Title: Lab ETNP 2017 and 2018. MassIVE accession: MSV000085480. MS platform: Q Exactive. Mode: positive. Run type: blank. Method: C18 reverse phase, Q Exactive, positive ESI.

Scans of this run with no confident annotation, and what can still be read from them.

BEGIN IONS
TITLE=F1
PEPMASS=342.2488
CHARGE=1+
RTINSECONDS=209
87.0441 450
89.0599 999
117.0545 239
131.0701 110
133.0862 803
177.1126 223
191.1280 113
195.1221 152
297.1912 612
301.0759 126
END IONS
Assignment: C15H36NO7+; most likely C15H32O7 as [M+NH4]+. No structure assigned. (p = 0.80).
Fragment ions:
87.0441 C4H7O2+
89.0599 C4H9O2+
117.0545 C5H9O3+
131.0701 C6H11O3+
133.0862 C6H13O3+
177.1126 C8H17O4+
195.1221 C8H19O5+
297.1912 C13H29O7+ loss of C2H7N

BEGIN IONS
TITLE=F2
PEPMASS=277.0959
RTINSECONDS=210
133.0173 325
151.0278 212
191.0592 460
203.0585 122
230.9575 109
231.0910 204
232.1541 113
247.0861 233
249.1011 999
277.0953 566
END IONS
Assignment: Reads as calcium adduct ion (CaC10H21O6+). (p = 0.95)

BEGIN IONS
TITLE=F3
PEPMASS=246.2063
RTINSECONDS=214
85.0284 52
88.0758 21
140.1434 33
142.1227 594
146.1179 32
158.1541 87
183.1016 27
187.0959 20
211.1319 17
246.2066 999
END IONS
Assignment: C13H28NO3+; most likely C13H27NO3 as [M+H]+. No structure assigned. (p = 0.80).
Fragment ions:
85.0284 C4H5O2+
140.1434 C9H18N+
142.1227 C8H16NO+
146.1179 C7H16NO2+
158.1541 C9H20NO+ loss of C4H8O2
246.2066 C13H28NO3+ (precursor)
Possible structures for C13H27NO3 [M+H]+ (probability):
0.50 CC(C)(O)CON1C(C)(C)CC(O)CC1(C)C
0.50 something else

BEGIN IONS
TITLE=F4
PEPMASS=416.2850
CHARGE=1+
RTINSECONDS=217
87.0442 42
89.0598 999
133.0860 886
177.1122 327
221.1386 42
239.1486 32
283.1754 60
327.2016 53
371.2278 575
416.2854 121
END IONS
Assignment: C18H42NO9+; most likely C18H38O9 as [M+NH4]+. No structure assigned. Likely class: Organooxygen compounds. (p = 0.84).
Fragment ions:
87.0442 C4H7O2+
89.0598 C4H9O2+
133.0860 C6H13O3+
177.1122 C8H17O4+
221.1386 C10H21O5+
283.1754 C12H27O7+
327.2016 C14H31O8+ loss of C4H11NO
371.2278 C16H35O9+ loss of C2H7N
416.2854 C18H42NO9+ (precursor)
Possible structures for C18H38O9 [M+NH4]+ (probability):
0.41 3,6,9,12,15,18,21,24-octaoxahexacosan-1-ol, CCOCCOCCOCCOCCOCCOCCOCCOCCO
0.59 something else

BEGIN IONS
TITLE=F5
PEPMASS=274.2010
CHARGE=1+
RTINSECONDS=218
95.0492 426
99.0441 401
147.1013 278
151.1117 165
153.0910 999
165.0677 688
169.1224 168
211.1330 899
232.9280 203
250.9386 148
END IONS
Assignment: By mass alone: 169.1224 C10H17O2+, 147.1013 C7H15O3+, 99.0441 C5H7O2+.

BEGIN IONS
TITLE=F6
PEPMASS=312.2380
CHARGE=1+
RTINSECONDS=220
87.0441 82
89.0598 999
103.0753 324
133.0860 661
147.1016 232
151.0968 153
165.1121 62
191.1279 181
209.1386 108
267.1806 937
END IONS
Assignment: C14H34NO6+; most likely C14H30O6 as [M+NH4]+. No structure assigned. (p = 0.81).
Fragment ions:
87.0441 C4H7O2+
89.0598 C4H9O2+
103.0753 C5H11O2+
133.0860 C6H13O3+
147.1016 C7H15O3+
151.0968 C6H15O4+
165.1121 C7H17O4+
209.1386 C9H21O5+
267.1806 C12H27O6+ loss of C2H7N

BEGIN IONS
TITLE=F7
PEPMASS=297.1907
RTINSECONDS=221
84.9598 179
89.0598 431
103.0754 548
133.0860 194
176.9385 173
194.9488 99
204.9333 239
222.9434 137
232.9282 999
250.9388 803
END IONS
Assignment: C13H29O7+; most likely C13H28O7 as [M+H]+. No structure assigned. Much of the strong signal is not assigned to this ion.

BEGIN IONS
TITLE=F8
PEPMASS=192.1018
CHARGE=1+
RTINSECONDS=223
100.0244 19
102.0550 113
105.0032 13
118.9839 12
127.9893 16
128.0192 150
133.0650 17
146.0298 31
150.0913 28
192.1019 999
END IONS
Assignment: Composition C11H14NO2+; not identified further. A better scan would help confirm this.

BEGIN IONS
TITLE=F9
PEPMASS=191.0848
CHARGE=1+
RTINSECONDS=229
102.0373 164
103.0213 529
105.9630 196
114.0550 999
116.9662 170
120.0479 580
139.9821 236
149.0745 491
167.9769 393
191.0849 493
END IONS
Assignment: C7H15N2O2S+; most likely C7H14N2O2S as [M+H]+. No structure assigned. (p = 0.87).
Fragment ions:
102.0373 C4H8NS+ loss of C3H7NO2
103.0213 C4H7OS+ loss of C3H8N2O
114.0550 C5H8NO2+ loss of C2H7NS
120.0479 C4H10NOS+ loss of C3H5NO
149.0745 C5H13N2OS+ loss of C2H2O
191.0849 C7H15N2O2S+ (precursor)
Possible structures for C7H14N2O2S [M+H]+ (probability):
0.20 S-[2-(3-aminopropanoylamino)ethyl] ethanethioate, CC(=O)SCCNC(=O)CCN
0.04 CC(=O)NCCC(=O)SCCN (in silico)
0.76 something else

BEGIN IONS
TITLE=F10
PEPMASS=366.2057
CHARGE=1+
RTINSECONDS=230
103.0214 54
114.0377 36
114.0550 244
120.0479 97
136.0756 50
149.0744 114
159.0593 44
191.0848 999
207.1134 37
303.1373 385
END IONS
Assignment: Tentative formulas, best first: C15H32N3O5S+ 0.76. If right, neutral C15H31N3O5S, [M+H]+. Under C15H32N3O5S+: assigned ions: 303.1373 C13H23N2O4S+, 159.0593 C6H11N2OS+, 149.0744 C5H13N2OS+, 136.0756 C8H10NO+, 120.0479 C4H10NOS+, 114.0550 C5H8NO2+, 103.0214 C4H7OS+.

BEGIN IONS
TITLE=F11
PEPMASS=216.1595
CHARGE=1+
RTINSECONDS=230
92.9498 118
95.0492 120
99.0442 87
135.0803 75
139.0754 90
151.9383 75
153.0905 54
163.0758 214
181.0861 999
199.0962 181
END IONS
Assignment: Ion formula probably C11H22NO3+. Much of the strong signal is not assigned to this ion.

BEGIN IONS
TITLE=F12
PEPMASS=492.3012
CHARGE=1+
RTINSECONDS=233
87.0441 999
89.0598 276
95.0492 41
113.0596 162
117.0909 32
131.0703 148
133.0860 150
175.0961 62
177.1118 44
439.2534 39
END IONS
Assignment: Tentatively OCCOCCOCCOCCOCCOOCCOCCOCCOCCOCCO or a related isomer (C20H42O12, [M+NH4]+). Likely class: Organooxygen compounds. (p = 0.52).
Fragment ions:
87.0441 C4H7O2+
89.0598 C4H9O2+
95.0492 C6H7O+
113.0596 C6H9O2+
131.0703 C6H11O3+
133.0860 C6H13O3+
175.0961 C8H15O4+
177.1118 C8H17O4+
Possible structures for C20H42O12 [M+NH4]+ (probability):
0.20 OCCOCCOCCOCCOCCOOCCOCCOCCOCCOCCO
0.80 something else

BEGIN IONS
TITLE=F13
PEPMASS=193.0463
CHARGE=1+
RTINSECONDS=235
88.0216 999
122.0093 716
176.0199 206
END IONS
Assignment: Tentatively (3-amino-3-oxopropyl) N,N-dimethylcarbamodithioate, CN(C)C(=S)SCCC(N)=O (C6H12N2OS2, [M+H]+). Likely class: Carboxylic acids and derivatives. (p = 0.59).
Fragment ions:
88.0216 C3H6NS+
122.0093 C3H8NS2+ loss of C3H5NO
176.0199 C6H10NOS2+ loss of NH3
Possible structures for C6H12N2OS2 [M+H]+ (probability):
0.59 (3-amino-3-oxopropyl) N,N-dimethylcarbamodithioate, CN(C)C(=S)SCCC(N)=O
0.41 something else

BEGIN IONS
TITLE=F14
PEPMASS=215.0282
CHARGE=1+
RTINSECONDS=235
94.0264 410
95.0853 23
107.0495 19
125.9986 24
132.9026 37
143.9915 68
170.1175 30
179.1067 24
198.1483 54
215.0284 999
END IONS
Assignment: Tentatively (3-amino-3-oxopropyl) N,N-dimethylcarbamodithioate, CN(C)C(=S)SCCC(N)=O (C6H12N2OS2, [M+Na]+). Another ion of the same compound would help confirm this. (p = 0.66).
Fragment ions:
94.0264 C3H5NNaO+
125.9986 C3H5NNaOS+ loss of C3H7NS
143.9915 C3H7NNaS2+ loss of C3H5NO
215.0284 C6H12N2NaOS2+ (precursor)

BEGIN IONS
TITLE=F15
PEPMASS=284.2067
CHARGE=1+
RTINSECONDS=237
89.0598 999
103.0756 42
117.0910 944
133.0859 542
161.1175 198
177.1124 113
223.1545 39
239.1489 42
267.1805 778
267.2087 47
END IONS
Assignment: Tentatively 3,6,9,12,15-Pentaoxaheptadecan-1-ol, CCOCCOCCOCCOCCOCCO (C12H26O6, [M+NH4]+). Likely class: Organooxygen compounds. (p = 0.60).
Fragment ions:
89.0598 C4H9O2+
103.0756 C5H11O2+
117.0910 C6H13O2+
133.0859 C6H13O3+
239.1489 C10H23O6+ loss of C2H7N
267.1805 C12H27O6+ loss of NH3
Possible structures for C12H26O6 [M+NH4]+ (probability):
0.60 3,6,9,12,15-Pentaoxaheptadecan-1-ol, CCOCCOCCOCCOCCOCCO
0.40 something else

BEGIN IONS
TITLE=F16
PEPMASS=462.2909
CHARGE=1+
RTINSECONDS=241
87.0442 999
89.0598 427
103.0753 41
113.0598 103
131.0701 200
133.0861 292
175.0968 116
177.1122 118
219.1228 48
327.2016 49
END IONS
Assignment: Tentatively OCCOCCOCCOCCOCCOCCOCCOCCOCCOCO or a related isomer (C19H40O11, [M+NH4]+). (p = 0.51).
Fragment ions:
87.0442 C4H7O2+
89.0598 C4H9O2+
103.0753 C5H11O2+
113.0598 C6H9O2+
131.0701 C6H11O3+
133.0861 C6H13O3+
175.0968 C8H15O4+
177.1122 C8H17O4+
219.1228 C10H19O5+
327.2016 C14H31O8+

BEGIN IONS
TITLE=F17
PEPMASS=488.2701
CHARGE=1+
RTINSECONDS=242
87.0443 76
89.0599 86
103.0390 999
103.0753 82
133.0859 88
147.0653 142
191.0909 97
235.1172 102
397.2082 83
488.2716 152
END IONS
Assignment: C20H42NO12+; most likely C20H38O12 as [M+NH4]+. No structure assigned. Likely class: Carboxylic acids and derivatives. (p = 0.89).
Fragment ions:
87.0443 C4H7O2+
89.0599 C4H9O2+
103.0390 C4H7O3+
103.0753 C5H11O2+
133.0859 C6H13O3+
147.0653 C6H11O4+
191.0909 C8H15O5+
235.1172 C10H19O6+
397.2082 C17H33O10+ loss of C3H9NO2
488.2716 C20H42NO12+ (precursor)
Possible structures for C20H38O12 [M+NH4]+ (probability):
0.15 CCOC(=O)COCCOCCOCCOCCOCCOCCOCCOCC(=O)O (in silico)
0.13 COC(=O)CCOCCOCCOCCOCCOCCOCCOCCOCC(=O)O
0.04 COC(=O)COCCOCCOCCOCCOCCOCCOCCOCC(=O)OC
0.03 CC(=O)OCCOCCOCCOCCOCCOCCOCCOCCOCC(=O)O
0.65 something else

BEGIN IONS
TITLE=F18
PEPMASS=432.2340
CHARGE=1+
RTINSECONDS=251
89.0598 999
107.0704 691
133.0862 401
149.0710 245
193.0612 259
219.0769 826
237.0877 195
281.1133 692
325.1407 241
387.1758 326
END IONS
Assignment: Losses from the precursor: C2H7N to 387.1758. By mass alone: 133.0862 C6H13O3+, 107.0704 C4H11O3+, 89.0598 C4H9O2+. Commonly read as 133.0862 (polyethylene glycol unit), 89.0598 (polyethylene glycol unit), though other structures fit.

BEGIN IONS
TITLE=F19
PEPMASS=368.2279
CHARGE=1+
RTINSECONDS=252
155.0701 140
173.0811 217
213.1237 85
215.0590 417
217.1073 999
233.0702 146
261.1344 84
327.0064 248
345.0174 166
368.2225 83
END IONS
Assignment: By mass alone: 155.0701 C8H11O3+.

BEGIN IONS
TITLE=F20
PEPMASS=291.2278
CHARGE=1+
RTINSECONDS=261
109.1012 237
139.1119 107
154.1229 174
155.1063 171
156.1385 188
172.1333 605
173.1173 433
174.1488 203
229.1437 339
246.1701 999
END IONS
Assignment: C14H31N2O4+; most likely C14H27NO4 as [M+NH4]+. No structure assigned. (p = 0.77).
Fragment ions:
109.1012 C8H13+
139.1119 C9H15O+
154.1229 C9H16NO+
155.1063 C9H15O2+
156.1385 C9H18NO+
172.1333 C9H18NO2+
173.1173 C9H17O3+
174.1488 C9H20NO2+
246.1701 C12H24NO4+ loss of C2H7N

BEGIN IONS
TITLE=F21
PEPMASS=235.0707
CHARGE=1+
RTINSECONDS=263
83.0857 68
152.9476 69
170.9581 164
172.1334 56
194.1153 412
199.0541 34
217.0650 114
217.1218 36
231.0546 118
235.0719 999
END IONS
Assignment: By mass alone: 83.0857 C6H11+.

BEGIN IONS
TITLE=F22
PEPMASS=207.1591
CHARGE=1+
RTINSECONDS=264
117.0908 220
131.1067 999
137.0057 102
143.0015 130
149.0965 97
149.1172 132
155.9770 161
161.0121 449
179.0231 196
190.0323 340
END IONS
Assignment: C10H23O4+; most likely C10H22O4 as [M+H]+. No structure assigned.

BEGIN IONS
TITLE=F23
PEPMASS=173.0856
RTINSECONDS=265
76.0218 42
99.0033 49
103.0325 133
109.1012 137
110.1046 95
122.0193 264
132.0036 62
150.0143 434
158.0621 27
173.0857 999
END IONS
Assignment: Ion formula probably C6H13N4S+. The call may need more than this one scan.

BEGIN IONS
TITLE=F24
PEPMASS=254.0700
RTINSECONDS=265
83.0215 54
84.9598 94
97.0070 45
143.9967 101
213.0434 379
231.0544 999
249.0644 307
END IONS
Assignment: Likely metal adduct ion. (p = 0.73)

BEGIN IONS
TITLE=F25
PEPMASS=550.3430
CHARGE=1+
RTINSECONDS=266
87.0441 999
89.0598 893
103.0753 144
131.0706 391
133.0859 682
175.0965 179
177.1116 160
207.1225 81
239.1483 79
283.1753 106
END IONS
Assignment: C23H52NO13+; most likely C23H48O13 as [M+NH4]+. No structure assigned. (p = 0.87).
Fragment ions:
87.0441 C4H7O2+
89.0598 C4H9O2+
103.0753 C5H11O2+
131.0706 C6H11O3+
133.0859 C6H13O3+
175.0965 C8H15O4+
177.1116 C8H17O4+
207.1225 C9H19O5+
239.1483 C10H23O6+
283.1753 C12H27O7+

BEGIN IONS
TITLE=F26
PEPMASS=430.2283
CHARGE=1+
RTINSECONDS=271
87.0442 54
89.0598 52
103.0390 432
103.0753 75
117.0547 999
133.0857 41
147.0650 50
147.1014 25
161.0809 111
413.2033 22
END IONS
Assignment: [M+NH4]+ of C17H32O11, probably COC(=O)COCCOCCOCCOCCOCCOCCOCC(=O)O. Likely class: Carboxylic acids and derivatives. (p = 0.74).
Fragment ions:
87.0442 C4H7O2+
89.0598 C4H9O2+
103.0390 C4H7O3+
103.0753 C5H11O2+
117.0547 C5H9O3+ (*CCOCC(=O)OC)
133.0857 C6H13O3+
147.0650 C6H11O4+
161.0809 C7H13O4+ (*CCOCCOCC(=O)OC)
Possible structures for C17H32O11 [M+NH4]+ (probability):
0.74 COC(=O)COCCOCCOCCOCCOCCOCCOCC(=O)O
0.26 something else

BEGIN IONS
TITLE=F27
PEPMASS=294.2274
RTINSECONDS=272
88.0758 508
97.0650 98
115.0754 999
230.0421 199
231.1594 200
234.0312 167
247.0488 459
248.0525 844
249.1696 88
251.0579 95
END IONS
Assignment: Ion formula probably C14H32NO5+. (p = 0.58).
Fragment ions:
88.0758 C4H10NO+
97.0650 C6H9O+
115.0754 C6H11O2+
231.1594 C12H23O4+ loss of C2H9NO
249.1696 C12H25O5+ loss of C2H7N

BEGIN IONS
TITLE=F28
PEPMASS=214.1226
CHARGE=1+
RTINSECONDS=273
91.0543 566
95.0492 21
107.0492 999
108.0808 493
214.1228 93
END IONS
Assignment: Tentatively 2-[(benzylamino)methyl]phenol, Oc1ccccc1CNCc1ccccc1 or a related isomer (C14H15NO, [M+H]+). (p = 0.51).
Fragment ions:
91.0543 C7H7+
107.0492 C7H7O+
108.0808 C7H10N+
214.1228 C14H16NO+ (precursor)
Possible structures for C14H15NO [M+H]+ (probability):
0.31 2-[(benzylamino)methyl]phenol, Oc1ccccc1CNCc1ccccc1
0.69 something else

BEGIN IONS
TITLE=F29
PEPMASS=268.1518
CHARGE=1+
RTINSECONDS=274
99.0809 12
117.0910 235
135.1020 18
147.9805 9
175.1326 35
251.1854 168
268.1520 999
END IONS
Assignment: Ion formula probably C12H23NNaO4+. Another ion of the same compound would help confirm this. (p = 0.75).
Fragment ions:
99.0809 C6H11O+
117.0910 C6H13O2+
135.1020 C6H15O3+
175.1326 C9H19O3+ loss of C3H4NNaO
268.1520 C12H23NNaO4+ (precursor)

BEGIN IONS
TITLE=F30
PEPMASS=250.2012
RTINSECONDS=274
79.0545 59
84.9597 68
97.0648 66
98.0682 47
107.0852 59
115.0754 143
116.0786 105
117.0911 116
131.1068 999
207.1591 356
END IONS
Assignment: Tentative formulas, best first: C12H28NO4+ 0.90. Under C12H28NO4+: fragments: 207.1591 C10H23O4+, 131.1068 C7H15O2+, 117.0911 C6H13O2+, 115.0754 C6H11O2+, 107.0852 C8H11+, 97.0648 C6H9O+, 79.0545 C6H7+.

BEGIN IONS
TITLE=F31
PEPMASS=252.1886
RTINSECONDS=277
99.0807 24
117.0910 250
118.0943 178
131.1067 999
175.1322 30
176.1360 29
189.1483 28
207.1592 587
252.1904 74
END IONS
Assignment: C12H27O5+; most likely C12H26O5 as [M+H]+. No structure assigned. The selected precursor is its M+1 isotope peak. (p = 0.73)

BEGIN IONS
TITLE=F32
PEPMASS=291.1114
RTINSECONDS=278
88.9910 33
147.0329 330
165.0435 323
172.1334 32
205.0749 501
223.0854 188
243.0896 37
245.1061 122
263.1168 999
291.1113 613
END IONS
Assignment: Reads as calcium adduct ion (CaC11H23O6+). (p = 0.83)

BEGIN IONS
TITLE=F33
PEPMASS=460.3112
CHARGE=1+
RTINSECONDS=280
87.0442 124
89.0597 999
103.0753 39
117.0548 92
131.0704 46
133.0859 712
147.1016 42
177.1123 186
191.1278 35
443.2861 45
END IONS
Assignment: Tentatively PEG-10EO, CCOCCOCCOCCOCCOCCOCCOCCOCCOCCO (C20H42O10, [M+NH4]+). Likely class: Organooxygen compounds. (p = 0.52).
Fragment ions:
87.0442 C4H7O2+
89.0597 C4H9O2+
117.0548 C5H9O3+
131.0704 C6H11O3+
133.0859 C6H13O3+
147.1016 C7H15O3+
177.1123 C8H17O4+
443.2861 C20H43O10+ loss of NH3
Possible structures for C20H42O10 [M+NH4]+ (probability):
0.52 PEG-10EO, CCOCCOCCOCCOCCOCCOCCOCCOCCOCCO
0.48 something else

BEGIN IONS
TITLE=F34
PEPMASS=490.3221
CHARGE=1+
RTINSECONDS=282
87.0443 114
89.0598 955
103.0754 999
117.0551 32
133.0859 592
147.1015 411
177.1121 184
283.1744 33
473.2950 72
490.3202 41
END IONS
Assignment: [M+NH4]+ of C21H44O11, probably COCCOCCOCCOCCOCCOCCOCCOCCOCCOCCO. (p = 0.75).
Fragment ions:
87.0443 C4H7O2+
89.0598 C4H9O2+
103.0754 C5H11O2+ (*CCOCCOC)
133.0859 C6H13O3+
147.1015 C7H15O3+ (*CCOCCOCCOC)
177.1121 C8H17O4+
473.2950 C21H45O11+ loss of NH3
490.3202 C21H48NO11+ (precursor)
Possible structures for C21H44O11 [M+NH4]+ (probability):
0.75 COCCOCCOCCOCCOCCOCCOCCOCCOCCOCCO
0.25 something else
